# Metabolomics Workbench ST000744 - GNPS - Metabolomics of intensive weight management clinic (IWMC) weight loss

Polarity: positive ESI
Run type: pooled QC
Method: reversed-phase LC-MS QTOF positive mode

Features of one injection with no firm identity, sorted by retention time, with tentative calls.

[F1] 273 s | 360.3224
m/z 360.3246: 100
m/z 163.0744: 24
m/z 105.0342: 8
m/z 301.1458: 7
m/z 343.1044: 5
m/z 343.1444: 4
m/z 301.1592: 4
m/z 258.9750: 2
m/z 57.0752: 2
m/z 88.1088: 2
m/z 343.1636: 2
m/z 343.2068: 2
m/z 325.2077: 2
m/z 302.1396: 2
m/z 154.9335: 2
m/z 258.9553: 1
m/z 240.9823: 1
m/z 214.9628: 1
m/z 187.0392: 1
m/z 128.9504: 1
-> Tentative composition C22H43NNaO+. This ion alone may not settle the call.

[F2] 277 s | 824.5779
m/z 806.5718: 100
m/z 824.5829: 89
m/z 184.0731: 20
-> A weak lead: PC O-38:6;O2, C46H82NO9P, [M+H]+. Estimated probability 0.64.
Assigned peaks: 824.5829 C46H83NO9P+ precursor; 806.5718 C46H81NO8P+ (H2O lost); 184.0731 C5H15NO4P+

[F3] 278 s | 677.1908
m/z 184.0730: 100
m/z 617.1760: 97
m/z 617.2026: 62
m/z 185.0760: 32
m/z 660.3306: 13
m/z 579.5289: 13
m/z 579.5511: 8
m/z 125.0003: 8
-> Tentative formulas, best first: C22H38N4O18P+ 0.08.

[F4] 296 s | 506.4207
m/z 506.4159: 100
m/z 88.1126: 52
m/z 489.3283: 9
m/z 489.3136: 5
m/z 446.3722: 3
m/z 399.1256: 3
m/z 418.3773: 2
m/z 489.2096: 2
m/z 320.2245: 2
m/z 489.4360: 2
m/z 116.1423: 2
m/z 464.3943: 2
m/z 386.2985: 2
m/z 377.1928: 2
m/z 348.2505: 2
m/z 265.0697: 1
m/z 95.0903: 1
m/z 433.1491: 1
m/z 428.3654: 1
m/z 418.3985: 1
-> Small ions: 88.1126 C5H14N+. Tentative formulas, best first: C31H56NO4+ 0.30.

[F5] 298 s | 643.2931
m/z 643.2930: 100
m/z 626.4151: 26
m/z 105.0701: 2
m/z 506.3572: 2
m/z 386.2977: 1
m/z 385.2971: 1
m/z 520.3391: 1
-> Composition C33H50NaO7P2+; not identified further. This ion alone may not settle the call.

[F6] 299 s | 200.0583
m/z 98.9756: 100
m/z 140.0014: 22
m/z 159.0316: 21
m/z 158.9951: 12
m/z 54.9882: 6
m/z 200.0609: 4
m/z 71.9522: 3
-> Probably not a sample metabolite as such: calcium adduct ion, CaC7H14NO3+. Estimated probability 0.58.

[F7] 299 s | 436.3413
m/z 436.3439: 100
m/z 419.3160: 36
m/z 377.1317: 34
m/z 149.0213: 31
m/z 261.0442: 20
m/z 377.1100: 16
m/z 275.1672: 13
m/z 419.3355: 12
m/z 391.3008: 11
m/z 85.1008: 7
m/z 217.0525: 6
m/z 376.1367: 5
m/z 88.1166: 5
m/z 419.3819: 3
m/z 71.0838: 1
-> Tentative composition C26H46NO4+.

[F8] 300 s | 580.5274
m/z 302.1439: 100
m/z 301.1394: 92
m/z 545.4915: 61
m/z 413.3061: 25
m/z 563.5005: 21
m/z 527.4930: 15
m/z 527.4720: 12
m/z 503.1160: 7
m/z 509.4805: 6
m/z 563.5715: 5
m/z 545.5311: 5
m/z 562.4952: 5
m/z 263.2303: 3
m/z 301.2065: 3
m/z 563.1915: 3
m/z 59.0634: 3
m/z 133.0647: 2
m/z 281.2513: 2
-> Mass differences fit NH3 to 563.5005, H2O + NH3 to 545.4915.
